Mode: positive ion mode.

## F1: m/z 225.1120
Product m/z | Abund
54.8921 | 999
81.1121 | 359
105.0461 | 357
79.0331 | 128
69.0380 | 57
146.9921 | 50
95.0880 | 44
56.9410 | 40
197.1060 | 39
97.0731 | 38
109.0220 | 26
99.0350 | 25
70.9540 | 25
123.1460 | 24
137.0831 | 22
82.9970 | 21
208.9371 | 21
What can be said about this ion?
Ion formula C12H17O4+; adduct and structure open. This scan alone may not settle the call. Some main peaks are unassigned, so the spectrum may be mixed. Retention 30.6 min.

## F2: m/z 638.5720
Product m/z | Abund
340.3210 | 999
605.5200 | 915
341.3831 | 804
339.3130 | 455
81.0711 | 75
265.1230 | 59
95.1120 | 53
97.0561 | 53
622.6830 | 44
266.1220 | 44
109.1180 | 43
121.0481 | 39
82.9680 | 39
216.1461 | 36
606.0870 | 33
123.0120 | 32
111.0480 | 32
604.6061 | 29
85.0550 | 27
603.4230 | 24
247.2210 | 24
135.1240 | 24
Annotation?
Tentative composition C39H76NO5+. Some main peaks are unassigned, so the spectrum may be mixed. Retention 30.6 min.

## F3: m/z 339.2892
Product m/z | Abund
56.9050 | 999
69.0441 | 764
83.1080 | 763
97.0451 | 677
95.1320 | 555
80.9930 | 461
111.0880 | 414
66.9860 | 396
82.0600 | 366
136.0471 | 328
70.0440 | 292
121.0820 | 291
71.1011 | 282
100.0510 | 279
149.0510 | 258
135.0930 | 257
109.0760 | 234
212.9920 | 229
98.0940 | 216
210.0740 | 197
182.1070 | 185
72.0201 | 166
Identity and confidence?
Ion formula C21H39O3+; adduct and structure open. This scan alone may not settle the call. Some main peaks are unassigned, so the spectrum may be mixed. Retention 30.6 min.

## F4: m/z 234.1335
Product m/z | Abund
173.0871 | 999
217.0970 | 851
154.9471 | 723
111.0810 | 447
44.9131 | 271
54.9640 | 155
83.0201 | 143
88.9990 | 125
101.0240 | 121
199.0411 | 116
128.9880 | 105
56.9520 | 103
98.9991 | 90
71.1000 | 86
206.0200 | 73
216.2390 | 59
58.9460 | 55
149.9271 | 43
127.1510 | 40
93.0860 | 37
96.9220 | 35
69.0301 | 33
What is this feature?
Tentative composition C10H20NO5+. This scan alone may not settle the call. Some main peaks are unassigned, so the spectrum may be mixed. Retention 30.6 min.

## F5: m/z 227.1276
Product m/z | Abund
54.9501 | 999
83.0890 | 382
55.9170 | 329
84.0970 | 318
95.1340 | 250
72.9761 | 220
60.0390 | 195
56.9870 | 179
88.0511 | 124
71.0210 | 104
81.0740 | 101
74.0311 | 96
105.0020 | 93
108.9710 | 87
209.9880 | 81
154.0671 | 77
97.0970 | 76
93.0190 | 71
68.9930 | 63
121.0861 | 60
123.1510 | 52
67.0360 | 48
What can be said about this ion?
Ion formula C12H19O4+; adduct and structure open. This scan alone may not settle the call. Some main peaks are unassigned, so the spectrum may be mixed. Retention 30.6 min.

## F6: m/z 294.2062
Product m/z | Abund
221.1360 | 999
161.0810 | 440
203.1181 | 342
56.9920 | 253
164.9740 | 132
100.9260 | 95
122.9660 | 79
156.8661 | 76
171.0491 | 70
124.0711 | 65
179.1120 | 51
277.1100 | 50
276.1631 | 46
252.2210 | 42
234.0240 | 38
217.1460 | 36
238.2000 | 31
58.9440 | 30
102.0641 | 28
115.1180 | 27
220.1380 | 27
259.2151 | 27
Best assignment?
Tentative composition C17H28NO3+. Some main peaks are unassigned, so the spectrum may be mixed. Retention 30.6 min.

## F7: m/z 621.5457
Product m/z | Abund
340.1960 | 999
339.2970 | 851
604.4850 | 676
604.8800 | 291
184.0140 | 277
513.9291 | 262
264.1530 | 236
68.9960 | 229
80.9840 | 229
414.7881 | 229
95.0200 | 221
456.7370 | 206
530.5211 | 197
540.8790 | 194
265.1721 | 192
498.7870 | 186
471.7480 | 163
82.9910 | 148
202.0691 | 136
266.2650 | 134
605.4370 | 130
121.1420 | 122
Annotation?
Ion formula C39H73O5+; adduct and structure open. This scan alone may not settle the call. Some main peaks are unassigned, so the spectrum may be mixed. Retention 30.6 min.

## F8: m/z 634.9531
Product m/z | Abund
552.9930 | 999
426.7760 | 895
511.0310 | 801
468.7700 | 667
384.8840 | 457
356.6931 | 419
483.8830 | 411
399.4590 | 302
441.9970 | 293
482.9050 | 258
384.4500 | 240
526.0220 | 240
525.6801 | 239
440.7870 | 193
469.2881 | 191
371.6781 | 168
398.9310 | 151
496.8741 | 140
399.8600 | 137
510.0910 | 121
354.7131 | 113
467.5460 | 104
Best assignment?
Likely inorganic or metal-containing ion. Retention 30.6 min.

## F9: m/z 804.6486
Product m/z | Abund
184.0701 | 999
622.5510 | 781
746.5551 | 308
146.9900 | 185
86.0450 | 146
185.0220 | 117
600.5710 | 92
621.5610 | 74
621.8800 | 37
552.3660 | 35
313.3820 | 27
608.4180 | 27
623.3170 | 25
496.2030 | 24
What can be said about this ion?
Tentative composition C45H91NO8P+. Retention 30.6 min.

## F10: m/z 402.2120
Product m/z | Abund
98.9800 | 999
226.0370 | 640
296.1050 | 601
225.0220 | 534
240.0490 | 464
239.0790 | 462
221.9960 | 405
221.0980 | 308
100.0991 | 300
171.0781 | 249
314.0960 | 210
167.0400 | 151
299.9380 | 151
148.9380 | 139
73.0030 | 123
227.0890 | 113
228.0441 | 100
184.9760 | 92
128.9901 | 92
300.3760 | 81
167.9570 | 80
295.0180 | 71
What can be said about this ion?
Likely siloxane background ion. This scan alone may not settle the call. Retention 30.6 min.

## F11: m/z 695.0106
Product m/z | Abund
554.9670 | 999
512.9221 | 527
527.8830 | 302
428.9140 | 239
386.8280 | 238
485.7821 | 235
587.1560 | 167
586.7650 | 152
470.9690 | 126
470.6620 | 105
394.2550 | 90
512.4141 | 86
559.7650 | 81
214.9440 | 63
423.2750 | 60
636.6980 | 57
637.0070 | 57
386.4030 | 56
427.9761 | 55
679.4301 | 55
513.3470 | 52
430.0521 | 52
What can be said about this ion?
Likely inorganic or metal-containing ion. Retention 30.6 min.

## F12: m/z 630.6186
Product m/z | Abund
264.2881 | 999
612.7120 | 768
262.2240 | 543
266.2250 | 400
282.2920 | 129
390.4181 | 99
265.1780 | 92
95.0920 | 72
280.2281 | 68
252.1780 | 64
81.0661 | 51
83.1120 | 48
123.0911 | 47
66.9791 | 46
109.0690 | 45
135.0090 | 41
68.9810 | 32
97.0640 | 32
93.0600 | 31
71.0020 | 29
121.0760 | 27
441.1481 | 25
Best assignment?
Tentative composition C42H80NO2+. This scan alone may not settle the call. Some main peaks are unassigned, so the spectrum may be mixed. Retention 30.6 min.

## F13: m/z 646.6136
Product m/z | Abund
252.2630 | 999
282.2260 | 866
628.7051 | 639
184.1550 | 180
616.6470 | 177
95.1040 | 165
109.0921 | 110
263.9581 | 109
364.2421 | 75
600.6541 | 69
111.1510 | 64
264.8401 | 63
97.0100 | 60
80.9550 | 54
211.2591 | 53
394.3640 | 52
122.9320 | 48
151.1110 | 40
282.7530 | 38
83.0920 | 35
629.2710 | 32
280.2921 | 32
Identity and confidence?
Tentative composition C42H80NO3+. Some main peaks are unassigned, so the spectrum may be mixed. Retention 30.6 min.

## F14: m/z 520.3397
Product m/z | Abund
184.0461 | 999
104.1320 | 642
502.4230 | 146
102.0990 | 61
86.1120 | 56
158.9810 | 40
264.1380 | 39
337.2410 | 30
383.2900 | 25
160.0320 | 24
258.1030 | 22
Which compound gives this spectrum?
Ion formula C26H51NO7P+; adduct and structure open. This scan alone may not settle the call. Retention 30.7 min.

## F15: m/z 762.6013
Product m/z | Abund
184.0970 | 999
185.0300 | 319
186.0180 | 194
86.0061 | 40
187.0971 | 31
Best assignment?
Probably PC 34:0, C42H84NO8P, as [M+H]+. Retention 30.7 min.
Peak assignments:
  184.0970 = C9H14NO3+

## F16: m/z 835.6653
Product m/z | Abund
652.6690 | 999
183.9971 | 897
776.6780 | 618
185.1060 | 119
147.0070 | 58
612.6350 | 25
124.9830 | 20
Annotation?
C47H93N2NaO6P+; most likely C47H93N2O6P as [M+Na]+. No structure assigned. Likely class: Sphingolipids. This scan alone may not settle the call. Retention 30.7 min.
Peak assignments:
  183.9971 = CH8NNaO6P+
  652.6690 = C44H87NNa+

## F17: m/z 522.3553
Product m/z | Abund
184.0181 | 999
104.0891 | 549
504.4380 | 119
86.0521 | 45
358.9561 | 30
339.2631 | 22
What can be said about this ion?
Ion formula C26H53NO7P+; adduct and structure open. This scan alone may not settle the call. Some main peaks are unassigned, so the spectrum may be mixed. Retention 30.7 min.

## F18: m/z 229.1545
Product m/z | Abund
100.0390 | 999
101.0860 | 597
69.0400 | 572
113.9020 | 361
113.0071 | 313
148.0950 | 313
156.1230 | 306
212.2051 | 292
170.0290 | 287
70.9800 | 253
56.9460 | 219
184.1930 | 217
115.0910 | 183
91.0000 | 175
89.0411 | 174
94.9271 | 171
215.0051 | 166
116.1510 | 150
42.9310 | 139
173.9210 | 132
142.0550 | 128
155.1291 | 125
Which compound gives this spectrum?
Tentative composition C11H21N2O3+. This scan alone may not settle the call. Some main peaks are unassigned, so the spectrum may be mixed. Retention 30.7 min.

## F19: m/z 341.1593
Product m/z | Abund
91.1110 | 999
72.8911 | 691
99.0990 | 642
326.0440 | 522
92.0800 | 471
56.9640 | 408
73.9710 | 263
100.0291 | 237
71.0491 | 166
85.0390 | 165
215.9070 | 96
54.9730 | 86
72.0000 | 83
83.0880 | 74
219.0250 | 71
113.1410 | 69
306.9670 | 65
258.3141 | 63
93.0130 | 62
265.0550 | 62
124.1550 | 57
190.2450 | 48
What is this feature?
Formula: undetermined. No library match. Retention 30.7 min.

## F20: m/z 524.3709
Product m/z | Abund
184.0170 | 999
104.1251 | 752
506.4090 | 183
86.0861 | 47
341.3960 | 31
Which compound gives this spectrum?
Tentative composition C26H55NO7P+. This scan alone may not settle the call. Retention 30.7 min.

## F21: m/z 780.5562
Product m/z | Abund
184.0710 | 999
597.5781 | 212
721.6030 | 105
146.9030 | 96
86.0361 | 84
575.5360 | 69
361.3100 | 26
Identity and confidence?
Ion formula C44H79NO8P+; adduct and structure open. This scan alone may not settle the call. Retention 30.7 min.

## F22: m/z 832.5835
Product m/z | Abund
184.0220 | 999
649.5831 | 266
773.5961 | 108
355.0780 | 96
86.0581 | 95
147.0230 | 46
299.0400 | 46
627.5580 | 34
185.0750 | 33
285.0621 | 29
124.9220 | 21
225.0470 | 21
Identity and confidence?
Ion formula C48H83NO8P+; adduct and structure open. This scan alone may not settle the call. Retention 30.7 min.

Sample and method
Species: Homo sapiens
Instrument: Orbitrap Eclipse
Study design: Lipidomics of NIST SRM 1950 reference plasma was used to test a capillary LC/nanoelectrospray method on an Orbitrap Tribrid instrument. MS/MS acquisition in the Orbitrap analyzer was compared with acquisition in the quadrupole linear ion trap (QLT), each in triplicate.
Method: MS/MS in quadrupole linear ion trap
Material: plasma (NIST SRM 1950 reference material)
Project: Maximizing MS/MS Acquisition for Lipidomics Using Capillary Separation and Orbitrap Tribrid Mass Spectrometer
